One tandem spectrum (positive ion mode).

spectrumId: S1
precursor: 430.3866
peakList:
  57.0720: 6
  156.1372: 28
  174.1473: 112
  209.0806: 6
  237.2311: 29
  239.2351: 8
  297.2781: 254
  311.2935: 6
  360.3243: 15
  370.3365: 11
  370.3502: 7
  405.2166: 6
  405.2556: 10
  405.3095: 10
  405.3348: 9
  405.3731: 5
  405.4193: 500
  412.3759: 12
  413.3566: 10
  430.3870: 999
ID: Ion C25H52NO4+, likely [M+H]+ of C25H51NO4; structure open. Observed at 244 s.

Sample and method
Organism: Homo sapiens
Study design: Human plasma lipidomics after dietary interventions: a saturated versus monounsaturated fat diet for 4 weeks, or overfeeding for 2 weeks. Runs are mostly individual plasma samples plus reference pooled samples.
Run details: material: plasma
Dataset: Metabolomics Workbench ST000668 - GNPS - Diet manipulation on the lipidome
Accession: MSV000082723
